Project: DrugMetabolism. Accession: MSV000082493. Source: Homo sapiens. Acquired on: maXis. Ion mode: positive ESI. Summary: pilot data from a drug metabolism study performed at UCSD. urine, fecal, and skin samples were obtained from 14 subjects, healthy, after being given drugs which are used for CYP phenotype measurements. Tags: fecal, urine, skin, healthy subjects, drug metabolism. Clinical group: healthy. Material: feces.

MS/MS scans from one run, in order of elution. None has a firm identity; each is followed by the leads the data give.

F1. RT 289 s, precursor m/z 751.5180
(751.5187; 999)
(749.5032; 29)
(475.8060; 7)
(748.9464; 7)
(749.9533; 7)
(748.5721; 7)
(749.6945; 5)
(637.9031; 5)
The ion is C37H76NaO13+. Another ion of the same compound would help confirm this.

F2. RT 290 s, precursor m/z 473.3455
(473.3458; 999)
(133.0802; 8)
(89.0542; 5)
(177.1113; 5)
Best ion formula, uncertain: C26H49O7+.

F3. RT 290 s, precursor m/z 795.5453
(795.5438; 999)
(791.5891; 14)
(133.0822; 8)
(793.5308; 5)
Best ion formula, uncertain: C39H80NaO14+. Another ion of the same compound would help confirm this.

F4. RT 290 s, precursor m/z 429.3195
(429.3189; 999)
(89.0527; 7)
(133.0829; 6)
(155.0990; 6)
The ion is C24H45O6+. This scan alone may not settle the call.

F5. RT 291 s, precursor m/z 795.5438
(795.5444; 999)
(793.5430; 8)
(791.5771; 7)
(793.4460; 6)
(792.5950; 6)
Best ion formula, uncertain: C39H80NaO14+. Another ion of the same compound would help confirm this.

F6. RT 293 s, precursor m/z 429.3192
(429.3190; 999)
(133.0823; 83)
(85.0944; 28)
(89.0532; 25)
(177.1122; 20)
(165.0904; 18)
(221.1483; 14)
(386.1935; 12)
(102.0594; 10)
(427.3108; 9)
Best ion formula, uncertain: C24H45O6+. This scan alone may not settle the call.

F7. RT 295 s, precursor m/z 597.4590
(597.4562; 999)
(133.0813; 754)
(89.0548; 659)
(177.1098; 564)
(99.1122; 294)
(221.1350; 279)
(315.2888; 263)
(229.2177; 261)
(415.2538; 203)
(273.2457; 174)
Best ion formula, uncertain: C31H65O10+. This scan alone may not settle the call. Much of the strong signal is not assigned to this ion.

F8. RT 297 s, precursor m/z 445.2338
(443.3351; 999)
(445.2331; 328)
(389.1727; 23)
The ion is C20H39NaO7P+. Another ion of the same compound would help confirm this. Much of the strong signal is not assigned to this ion.

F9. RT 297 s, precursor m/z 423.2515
(180.9875; 999) = C4H6O6P+
(237.0520; 300) = C8H14O6P+
(198.9988; 242) = C4H8O7P+
(367.1882; 217) = C16H32O7P+
(423.2491; 178) = C20H40O7P+ (precursor)
(311.1249; 142) = C12H24O7P+
(293.1137; 141) = C12H22O6P+
(133.0821; 96)
(421.3528; 95)
(239.1490; 85)
Likely dibutyl 2-dibutoxyphosphorylbutanedioate, CCCCOC(=O)CC(C(=O)OCCCC)P(=O)(OCCCC)OCCCC (C20H39O7P, [M+H]+).
Structure candidates for C20H39O7P [M+H]+, most likely first: dibutyl 2-dibutoxyphosphorylbutanedioate, CCCCOC(=O)CC(C(=O)OCCCC)P(=O)(OCCCC)OCCCC, p=76%; other, p=24%

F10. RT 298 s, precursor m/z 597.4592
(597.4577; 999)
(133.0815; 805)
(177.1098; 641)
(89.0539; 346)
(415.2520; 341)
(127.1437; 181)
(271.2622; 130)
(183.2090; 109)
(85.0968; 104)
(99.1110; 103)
Ion C31H65O10+, likely [M+H]+ of C31H64O10; structure open.

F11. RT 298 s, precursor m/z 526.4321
(526.4295; 999) = C27H60NO8+ (precursor)
(509.4046; 873) = C27H57O8+
(510.4095; 247)
(133.0828; 203)
(327.2002; 198) = C14H31O8+
(177.1087; 196)
(89.0537; 109)
(271.2651; 80)
(183.2110; 75) = C13H27+
(221.1367; 72)
Ion C27H60NO8+, likely [M+NH4]+ of C27H56O8; structure open. Class: Organooxygen compounds. This scan alone may not settle the call.
Structure candidates for C27H56O8 [M+NH4]+, most likely first: CCCCCCCCCCCCCOCCOCCOCCOCCOCCOCCOCCO, p=19%; CC(C)CCCCCCCCCCOCCOCCOCCOCCOCCOCCOCCO, p=12%; other, p=69%

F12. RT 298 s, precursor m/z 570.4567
(570.4593; 999) = C29H64NO9+ (precursor)
(553.4311; 547) = C29H61O9+
(133.0833; 287)
(177.1105; 236) = C8H17O4+
(371.2279; 151) = C16H35O9+
(554.4341; 148)
(89.0544; 130)
(183.2100; 106) = C13H27+
(221.1380; 76) = C10H21O5+
(555.4393; 75)
Ion C29H64NO9+, likely [M+NH4]+ of C29H60O9; structure open. Class: Organooxygen compounds. This scan alone may not settle the call.
Structure candidates for C29H60O9 [M+NH4]+, most likely first: CCCCCCCCCCCCCOCCOCCOCCOCCOCCOCCOCCOCCO, p=25%; CC(C)CCCCCCCCCCOCCOCCOCCOCCOCCOCCOCCOCCO, p=9%; other, p=66%

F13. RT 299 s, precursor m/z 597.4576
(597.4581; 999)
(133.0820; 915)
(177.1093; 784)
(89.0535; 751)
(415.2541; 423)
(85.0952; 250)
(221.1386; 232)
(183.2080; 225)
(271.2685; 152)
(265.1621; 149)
Ion C31H65O10+, likely [M+H]+ of C31H64O10; structure open. Much of the strong signal is not assigned to this ion.

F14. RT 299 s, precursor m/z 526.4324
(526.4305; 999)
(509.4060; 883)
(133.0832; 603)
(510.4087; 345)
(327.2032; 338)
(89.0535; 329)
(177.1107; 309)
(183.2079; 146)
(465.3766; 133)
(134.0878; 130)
The ion is C27H60NO8+. This scan alone may not settle the call.

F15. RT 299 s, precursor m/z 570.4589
(570.4572; 999) = C29H64NO9+ (precursor)
(553.4324; 564) = C29H61O9+
(371.2289; 272) = C16H35O9+
(133.0832; 241)
(177.1092; 216)
(183.2104; 124) = C13H27+
(509.4036; 123) = C27H57O8+
(89.0525; 105)
(510.4128; 85)
(221.1384; 78) = C10H21O5+
Ion C29H64NO9+, likely [M+NH4]+ of C29H60O9; structure open. Class: Organooxygen compounds. This scan alone may not settle the call.
Structure candidates for C29H60O9 [M+NH4]+, most likely first: CCCCCCCCCCCCCOCCOCCOCCOCCOCCOCCOCCOCCO, p=25%; CC(C)CCCCCCCCCCOCCOCCOCCOCCOCCOCCOCCOCCO, p=9%; other, p=66%

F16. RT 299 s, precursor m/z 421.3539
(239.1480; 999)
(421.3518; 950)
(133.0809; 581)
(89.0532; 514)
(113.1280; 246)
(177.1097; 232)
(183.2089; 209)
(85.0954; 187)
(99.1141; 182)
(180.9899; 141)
Best ion formula, uncertain: C23H49O6+.

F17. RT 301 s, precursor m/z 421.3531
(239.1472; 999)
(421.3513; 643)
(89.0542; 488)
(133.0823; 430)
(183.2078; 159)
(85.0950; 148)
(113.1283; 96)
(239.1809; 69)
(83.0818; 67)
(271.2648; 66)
Ion C23H49O6+, likely [M+H]+ of C23H48O6; structure open.

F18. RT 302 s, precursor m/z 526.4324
(509.4039; 999) = C27H57O8+
(526.4309; 804) = C27H60NO8+ (precursor)
(133.0824; 232)
(510.4066; 216)
(327.2022; 176) = C14H31O8+
(177.1106; 157)
(89.0554; 122)
(465.3782; 97) = C25H53O7+
(283.1734; 79) = C12H27O7+
(257.2444; 75) = C16H33O2+
Ion C27H60NO8+, likely [M+NH4]+ of C27H56O8; structure open. Class: Organooxygen compounds.
Structure candidates for C27H56O8 [M+NH4]+, most likely first: CCCCCCCCCCCCCOCCOCCOCCOCCOCCOCCOCCO, p=23%; CC(C)CCCCCCCCCCOCCOCCOCCOCCOCCOCCOCCO, p=16%; other, p=61%

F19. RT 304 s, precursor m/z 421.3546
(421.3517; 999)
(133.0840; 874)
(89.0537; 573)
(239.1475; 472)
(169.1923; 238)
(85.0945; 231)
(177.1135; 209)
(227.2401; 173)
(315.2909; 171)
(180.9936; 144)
Best ion formula, uncertain: C23H49O6+. This scan alone may not settle the call.

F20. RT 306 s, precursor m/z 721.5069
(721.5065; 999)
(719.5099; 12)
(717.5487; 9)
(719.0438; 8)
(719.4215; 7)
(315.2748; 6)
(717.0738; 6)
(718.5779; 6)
Best ion formula, uncertain: C36H74NaO12+. Another ion of the same compound would help confirm this.

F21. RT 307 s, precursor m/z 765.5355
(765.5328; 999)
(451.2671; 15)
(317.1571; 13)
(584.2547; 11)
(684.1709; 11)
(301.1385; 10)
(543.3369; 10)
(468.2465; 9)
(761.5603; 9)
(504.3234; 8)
Best ion formula, uncertain: C42H79NaO8P+. Another ion of the same compound would help confirm this.

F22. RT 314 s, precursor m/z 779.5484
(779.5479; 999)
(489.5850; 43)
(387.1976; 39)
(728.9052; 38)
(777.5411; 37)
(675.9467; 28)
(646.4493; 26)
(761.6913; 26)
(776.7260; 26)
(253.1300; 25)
Best ion formula, uncertain: C46H76NaO8+. This scan alone may not settle the call.

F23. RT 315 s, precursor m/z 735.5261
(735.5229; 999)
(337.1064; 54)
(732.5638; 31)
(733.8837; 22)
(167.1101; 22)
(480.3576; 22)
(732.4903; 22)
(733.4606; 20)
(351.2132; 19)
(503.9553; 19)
Best ion formula, uncertain: C37H76NaO12+. Another ion of the same compound would help confirm this.

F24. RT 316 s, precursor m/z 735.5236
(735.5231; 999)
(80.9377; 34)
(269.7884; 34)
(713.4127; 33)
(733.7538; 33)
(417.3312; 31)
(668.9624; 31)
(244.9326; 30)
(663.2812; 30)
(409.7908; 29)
Best ion formula, uncertain: C37H76NaO12+. Another ion of the same compound would help confirm this.

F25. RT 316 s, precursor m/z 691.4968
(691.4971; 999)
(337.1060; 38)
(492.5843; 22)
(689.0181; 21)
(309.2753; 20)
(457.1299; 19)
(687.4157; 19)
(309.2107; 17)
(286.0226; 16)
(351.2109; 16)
Best ion formula, uncertain: C35H72NaO11+. Another ion of the same compound would help confirm this.

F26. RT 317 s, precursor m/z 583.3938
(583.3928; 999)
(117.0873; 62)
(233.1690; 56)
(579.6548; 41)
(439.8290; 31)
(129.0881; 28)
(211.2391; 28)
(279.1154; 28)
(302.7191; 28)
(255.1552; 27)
Best ion formula, uncertain: C34H56NaO6+. Another ion of the same compound would help confirm this.

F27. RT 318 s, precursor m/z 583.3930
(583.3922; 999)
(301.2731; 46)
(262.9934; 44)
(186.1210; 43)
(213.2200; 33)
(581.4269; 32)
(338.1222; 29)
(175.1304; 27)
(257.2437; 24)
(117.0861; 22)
Best ion formula, uncertain: C34H56NaO6+. Another ion of the same compound would help confirm this.

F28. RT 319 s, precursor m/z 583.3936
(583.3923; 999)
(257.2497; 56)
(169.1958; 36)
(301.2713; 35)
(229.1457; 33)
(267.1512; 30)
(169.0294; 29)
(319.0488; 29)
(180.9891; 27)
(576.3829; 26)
Best ion formula, uncertain: C34H56NaO6+. Another ion of the same compound would help confirm this.

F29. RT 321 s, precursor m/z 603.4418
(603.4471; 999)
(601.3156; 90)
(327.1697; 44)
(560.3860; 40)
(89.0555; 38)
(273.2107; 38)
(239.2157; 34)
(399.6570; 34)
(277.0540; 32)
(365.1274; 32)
Best ion formula, uncertain: C31H64NaO9+. Another ion of the same compound would help confirm this.

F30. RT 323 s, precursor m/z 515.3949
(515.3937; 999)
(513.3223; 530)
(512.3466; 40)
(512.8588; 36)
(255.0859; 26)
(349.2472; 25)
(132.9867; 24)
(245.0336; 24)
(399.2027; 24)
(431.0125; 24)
Best ion formula, uncertain: C27H56NaO7+. Another ion of the same compound would help confirm this.

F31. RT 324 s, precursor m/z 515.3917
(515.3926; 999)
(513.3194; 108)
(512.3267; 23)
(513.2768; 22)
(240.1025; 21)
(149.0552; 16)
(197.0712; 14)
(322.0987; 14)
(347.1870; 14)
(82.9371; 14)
The ion is C27H56NaO7+. Another ion of the same compound would help confirm this.

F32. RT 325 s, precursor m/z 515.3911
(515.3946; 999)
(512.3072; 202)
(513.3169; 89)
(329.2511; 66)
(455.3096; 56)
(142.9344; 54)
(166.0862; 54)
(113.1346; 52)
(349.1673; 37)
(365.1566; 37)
Best ion formula, uncertain: C27H56NaO7+. Another ion of the same compound would help confirm this.

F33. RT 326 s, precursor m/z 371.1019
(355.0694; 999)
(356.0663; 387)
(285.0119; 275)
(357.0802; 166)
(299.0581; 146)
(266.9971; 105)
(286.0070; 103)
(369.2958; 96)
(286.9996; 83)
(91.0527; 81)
Likely siloxane background ion.

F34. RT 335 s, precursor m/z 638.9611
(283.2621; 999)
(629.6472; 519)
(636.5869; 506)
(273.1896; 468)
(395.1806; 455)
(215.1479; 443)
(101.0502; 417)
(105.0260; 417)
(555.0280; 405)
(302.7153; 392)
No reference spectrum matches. No confident formula.
